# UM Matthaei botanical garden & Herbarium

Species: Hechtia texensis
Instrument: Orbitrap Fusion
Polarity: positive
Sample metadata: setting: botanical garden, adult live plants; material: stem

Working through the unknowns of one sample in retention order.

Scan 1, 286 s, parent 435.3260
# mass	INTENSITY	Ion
435.3251	1000	C30H43O2+ (precursor)
167.0703	218
209.0798	109
187.1478	104	C14H19+
95.0857	86	C7H11+
109.1012	79	C8H13+
213.1631	79	C16H21+
157.1002	74
229.1936	73
145.1010	66	C11H13+
149.0596	65	C9H9O2+
281.2264	62	C21H29+
253.1933	61
336.9079	59
147.1167	54	C11H15+
339.2306	53	C23H31O2+ loss of C7H12
199.1470	51
181.0867	48
173.1327	47	C13H17+
233.0790	47
81.0704	46	C6H9+
107.0854	46	C8H11+
215.1783	45
133.1009	43	C10H13+
153.0904	43	C9H13O2+
336.9413	38
417.3172	38	C30H41O+ loss of H2O
135.1170	38	C10H15+
175.1485	37	C13H19+
121.1007	37	C9H13+
351.2310	36	C24H31O2+ loss of C6H12
123.1164	34	C9H15+
106.9042	34
119.0857	33	C9H11+
239.1812	33
161.1327	32	C12H17+
-> Ion formula probably C30H43O2+.

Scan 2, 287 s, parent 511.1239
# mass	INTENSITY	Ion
367.0805	1000	C20H15O7+
109.0286	787	C6H5O2+
349.0703	213	C20H13O6+
335.0552	146	C19H11O6+
127.0391	132	C6H7O3+
81.0339	112	C5H5O+
511.1253	75	C26H23O11+ (precursor)
99.0444	63	C5H7O2+
379.0826	63	C21H15O7+
366.0718	59
336.9196	51
336.9551	44
-> Ion formula probably C26H23O11+.

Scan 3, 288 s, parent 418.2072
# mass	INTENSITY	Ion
221.1171	1000	C13H17O3+
211.1689	667	C13H23O2+
57.0706	651	C4H9+
85.0653	444	C5H9O+
193.1585	407	C13H21O+
135.1170	232	C10H15+
175.1482	193	C13H19+
109.1012	149	C8H13+
119.0855	84	C9H11+
137.0597	67	C8H9O2+
340.9226	45
192.1353	41
-> Ion formula probably C19H32NO9+.
